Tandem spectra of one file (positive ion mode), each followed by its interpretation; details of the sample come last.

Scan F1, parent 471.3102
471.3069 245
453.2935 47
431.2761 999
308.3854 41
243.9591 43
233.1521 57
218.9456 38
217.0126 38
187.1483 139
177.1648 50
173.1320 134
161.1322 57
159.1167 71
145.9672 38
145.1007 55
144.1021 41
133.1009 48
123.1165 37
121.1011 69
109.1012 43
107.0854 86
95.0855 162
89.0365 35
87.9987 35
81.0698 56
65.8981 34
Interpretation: Best ion formula, uncertain: C29H43O5+. This scan alone may not settle the call. It comes off at 282 s.

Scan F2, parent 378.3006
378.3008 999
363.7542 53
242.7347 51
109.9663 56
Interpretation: Composition C23H40NO3+; not identified further. This scan alone may not settle the call. It comes off at 287 s.

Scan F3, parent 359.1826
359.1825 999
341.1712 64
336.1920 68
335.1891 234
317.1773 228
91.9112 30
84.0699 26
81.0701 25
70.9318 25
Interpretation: Best ion formula, uncertain: C19H28NaO5+. It comes off at 297 s.

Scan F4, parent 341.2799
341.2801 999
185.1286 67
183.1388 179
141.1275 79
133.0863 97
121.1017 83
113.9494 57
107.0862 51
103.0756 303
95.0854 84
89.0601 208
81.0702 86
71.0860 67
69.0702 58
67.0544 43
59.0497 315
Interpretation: Best ion formula, uncertain: C19H37N2O3+. This scan alone may not settle the call. Estimated probability 0.84. It comes off at 288 s.
Fragment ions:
  59.0497 = C3H7O+
  67.0544 = C5H7+
  69.0702 = C5H9+
  71.0860 = C5H11+
  81.0702 = C6H9+
  95.0854 = C7H11+
  103.0756 = C5H11O2+
  107.0862 = C8H11+
  121.1017 = C9H13+
  141.1275 = C9H17O+
  185.1286 = C9H17N2O2+ loss of C10H20O
  341.2801 = C19H37N2O3+ (precursor)

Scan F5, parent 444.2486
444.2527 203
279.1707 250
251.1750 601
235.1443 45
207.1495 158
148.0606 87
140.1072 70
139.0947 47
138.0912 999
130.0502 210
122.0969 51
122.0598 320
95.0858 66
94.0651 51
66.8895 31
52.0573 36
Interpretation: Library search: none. Formula candidates: C24H34N3O5+ (90% of fragment height). The first would be C24H33N3O5 as [M+H]+. Assuming C24H34N3O5+: peaks explained: 279.1707 C15H23N2O3+, 251.1750 C14H23N2O2+, 235.1443 C13H19N2O2+, 207.1495 C12H19N2O+, 148.0606 C5H10NO4+, 140.1072 C8H14NO+, 138.0912 C8H12NO+, 130.0502 C5H8NO3+, 122.0969 C8H12N+, 122.0598 C7H8NO+, 95.0858 C7H11+, 94.0651 C6H8N+. It comes off at 284 s.

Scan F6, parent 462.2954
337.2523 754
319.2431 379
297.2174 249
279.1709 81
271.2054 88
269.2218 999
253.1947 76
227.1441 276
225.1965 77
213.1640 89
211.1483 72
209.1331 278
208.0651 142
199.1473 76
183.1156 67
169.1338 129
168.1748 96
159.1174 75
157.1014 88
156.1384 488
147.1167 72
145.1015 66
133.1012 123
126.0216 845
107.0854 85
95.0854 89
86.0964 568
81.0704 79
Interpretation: Ion C25H40N3O5+, likely [M+H]+ of C25H39N3O5; structure open. This scan alone may not settle the call. Estimated probability 0.70. It comes off at 286 s.
Fragment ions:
  81.0704 = C6H9+
  86.0964 = C5H12N+
  95.0854 = C7H11+
  107.0854 = C8H11+
  133.1012 = C10H13+
  145.1015 = C11H13+
  147.1167 = C11H15+
  156.1384 = C9H18NO+
  157.1014 = C12H13+
  159.1174 = C12H15+
  168.1748 = C11H22N+
  169.1338 = C9H17N2O+
  199.1473 = C15H19+
  209.1331 = C16H17+
  211.1483 = C16H19+
  213.1640 = C16H21+
  225.1965 = C13H25N2O+
  253.1947 = C19H25+
  269.2218 = C15H29N2O2+ loss of C10H11NO3
  271.2054 = C19H27O+ loss of C6H13N3O4
  279.1709 = C15H23N2O3+ loss of C10H17NO2
  297.2174 = C16H29N2O3+ loss of C9H11NO2
  319.2431 = C24H31+ loss of CH9N3O5
  337.2523 = C24H33O+ loss of CH7N3O4

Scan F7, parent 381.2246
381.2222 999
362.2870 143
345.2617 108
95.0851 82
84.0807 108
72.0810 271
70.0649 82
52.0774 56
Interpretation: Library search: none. No formula scored well. Fragments with one fitting formula: 95.0851 C7H11+, 84.0807 C5H10N+, 72.0810 C4H10N+, 70.0649 C4H8N+. Possible markers: 84.0807 (lysine or pipecolate immonium), 70.0649 (proline immonium). It comes off at 275 s.

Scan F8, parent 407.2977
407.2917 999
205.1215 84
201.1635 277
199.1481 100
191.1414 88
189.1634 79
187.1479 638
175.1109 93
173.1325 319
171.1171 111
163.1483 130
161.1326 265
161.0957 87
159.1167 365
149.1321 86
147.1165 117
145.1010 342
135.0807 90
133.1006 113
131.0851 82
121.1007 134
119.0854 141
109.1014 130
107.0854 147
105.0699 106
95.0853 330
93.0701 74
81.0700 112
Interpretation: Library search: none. Formula candidates: C21H43O7+ (100% of fragment height); C25H43O2S+ (100% of fragment height). Fragments with one fitting formula: 173.1325 C13H17+, 171.1171 C13H15+, 163.1483 C12H19+, 161.1326 C12H17+, 159.1167 C12H15+, 149.1321 C11H17+, 147.1165 C11H15+, 145.1010 C11H13+, 135.0807 C9H11O+, 133.1006 C10H13+, 131.0851 C10H11+, 121.1007 C9H13+, 119.0854 C9H11+, 109.1014 C8H13+, 107.0854 C8H11+, 105.0699 C8H9+, 95.0853 C7H11+, 93.0701 C7H9+, 81.0700 C6H9+. It comes off at 281 s.

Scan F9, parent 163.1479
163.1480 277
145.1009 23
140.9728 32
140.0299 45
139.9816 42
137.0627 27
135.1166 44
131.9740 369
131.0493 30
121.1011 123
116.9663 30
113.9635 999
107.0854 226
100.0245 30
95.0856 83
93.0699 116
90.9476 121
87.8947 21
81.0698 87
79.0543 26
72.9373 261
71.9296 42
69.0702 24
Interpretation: Composition C12H19+; not identified further. This scan alone may not settle the call. Some main peaks are unassigned, so the spectrum may be mixed. It comes off at 300 s.

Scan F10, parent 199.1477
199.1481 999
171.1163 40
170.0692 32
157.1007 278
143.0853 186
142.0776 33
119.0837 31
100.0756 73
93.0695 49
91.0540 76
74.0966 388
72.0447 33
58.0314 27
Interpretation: Composition C15H19+; not identified further. Estimated probability 1.00. It comes off at 282 s.
Fragment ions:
  91.0540 = C7H7+ loss of C8H12
  93.0695 = C7H9+ loss of C8H10
  143.0853 = C11H11+ loss of C4H8
  157.1007 = C12H13+ loss of C3H6
  171.1163 = C13H15+ loss of C2H4
  199.1481 = C15H19+ (precursor)

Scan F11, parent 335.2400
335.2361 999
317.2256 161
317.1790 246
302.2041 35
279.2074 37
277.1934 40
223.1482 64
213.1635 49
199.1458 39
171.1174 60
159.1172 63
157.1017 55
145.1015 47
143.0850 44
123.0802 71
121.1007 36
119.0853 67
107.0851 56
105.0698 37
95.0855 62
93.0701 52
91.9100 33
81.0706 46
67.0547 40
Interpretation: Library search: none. No formula scored well. Fragments with one fitting formula: 159.1172 C12H15+, 145.1015 C11H13+, 123.0802 C8H11O+, 121.1007 C9H13+, 119.0853 C9H11+, 107.0851 C8H11+, 105.0698 C8H9+, 95.0855 C7H11+, 93.0701 C7H9+, 67.0547 C5H7+. It comes off at 295 s.

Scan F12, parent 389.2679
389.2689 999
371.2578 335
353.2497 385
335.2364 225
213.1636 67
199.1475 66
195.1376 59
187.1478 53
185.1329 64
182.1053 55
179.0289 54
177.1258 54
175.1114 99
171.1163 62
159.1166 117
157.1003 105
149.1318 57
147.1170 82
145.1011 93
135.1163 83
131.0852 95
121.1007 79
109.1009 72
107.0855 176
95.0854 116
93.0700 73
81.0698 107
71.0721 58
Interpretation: Composition C24H37O4+; not identified further. Class: Steroids and steroid derivatives. Estimated probability 1.00. It comes off at 293 s.
Fragment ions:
  81.0698 = C6H9+
  93.0700 = C7H9+
  95.0854 = C7H11+
  107.0855 = C8H11+
  109.1009 = C8H13+
  121.1007 = C9H13+
  131.0852 = C10H11+
  135.1163 = C10H15+
  145.1011 = C11H13+
  147.1170 = C11H15+
  149.1318 = C11H17+
  157.1003 = C12H13+
  159.1166 = C12H15+
  171.1163 = C13H15+
  175.1114 = C12H15O+
  185.1329 = C14H17+
  187.1478 = C14H19+
  195.1376 = C12H19O2+ loss of C12H18O2
  199.1475 = C15H19+ loss of C9H18O4
  213.1636 = C16H21+ loss of C8H16O4
  335.2364 = C24H31O+ loss of 3 H2O
  371.2578 = C24H35O3+ loss of H2O
  389.2689 = C24H37O4+ (precursor)
Ranked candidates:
  0.10 CC(CCC(=O)O)C1CCC2C3C(=O)C(O)C4CC(O)CCC4(C)C3CCC12C as [M+H-H2O]+
  0.09 3beta-Hydroxy-7-oxochol-5-en-24-oic Acid, CC(CCC(=O)O)C1CCC2C3C(=O)C=C4CC(O)CCC4(C)C3CCC12C as [M+H]+
  0.07 3beta-Hydroxy-11-oxo-5beta-chol-8-en-24-oic Acid, CC(CCC(=O)O)C1CCC2C3=C(C(=O)CC21C)C1(C)CCC(O)CC1CC3 as [M+H]+
  0.05 3,6-Diketocholanic acid, CC(CCC(=O)O)C1CCC2C3CC(=O)C4CC(=O)CCC4(C)C3CCC12C as [M+H]+
  0.69 other

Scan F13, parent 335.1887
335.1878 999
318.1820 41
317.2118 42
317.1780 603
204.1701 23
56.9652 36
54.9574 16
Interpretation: Best ion formula, uncertain: C19H28ClN2O+. This scan alone may not settle the call. Estimated probability 0.81. It comes off at 285 s.
Fragment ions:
  317.1780 = C19H26ClN2+ loss of H2O
  335.1878 = C19H28ClN2O+ (precursor)

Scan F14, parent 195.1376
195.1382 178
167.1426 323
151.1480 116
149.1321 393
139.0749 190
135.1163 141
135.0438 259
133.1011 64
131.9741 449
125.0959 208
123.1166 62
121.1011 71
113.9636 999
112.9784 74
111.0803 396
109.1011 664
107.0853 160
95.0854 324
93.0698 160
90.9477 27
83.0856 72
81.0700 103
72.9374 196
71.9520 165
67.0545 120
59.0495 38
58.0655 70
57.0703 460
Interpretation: Ion C12H19O2+, likely [M+H]+ of C12H18O2; structure open. Estimated probability 0.73. It comes off at 287 s.
Fragment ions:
  57.0703 = C4H9+ loss of C8H10O2
  67.0545 = C5H7+ loss of C7H12O2
  81.0700 = C6H9+ loss of C6H10O2
  83.0856 = C6H11+ loss of C6H8O2
  93.0698 = C7H9+ loss of C5H10O2
  95.0854 = C7H11+ loss of C5H8O2
  107.0853 = C8H11+ loss of C4H8O2
  109.1011 = C8H13+ loss of C4H6O2
  111.0803 = C7H11O+ loss of C5H8O
  121.1011 = C9H13+ loss of C3H6O2
  123.1166 = C9H15+ loss of C3H4O2
  125.0959 = C8H13O+ loss of C4H6O
  133.1011 = C10H13+ loss of C2H6O2
  135.1163 = C10H15+ loss of C2H4O2
  139.0749 = C8H11O2+ loss of C4H8
  149.1321 = C11H17+ loss of CH2O2
  151.1480 = C11H19+ loss of CO2
  167.1426 = C11H19O+ loss of CO
  195.1382 = C12H19O2+ (precursor)

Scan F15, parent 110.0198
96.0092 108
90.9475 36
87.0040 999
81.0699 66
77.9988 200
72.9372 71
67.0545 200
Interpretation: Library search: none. No formula scored well. It comes off at 299 s.

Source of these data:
Organism or sample type: Mus musculus
Instrument: Q Exactive
Method: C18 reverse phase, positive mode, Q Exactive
Strain: C57BL/6N
Material: stool
Time: necropsy
Latitude and longitude as deposited: 42.06 N, 87.67 W
Treatment: BBS (control)
Extract: methanol-water (1:1)
Sleep: sleep deprivation
Project: ONR Primary - Stool
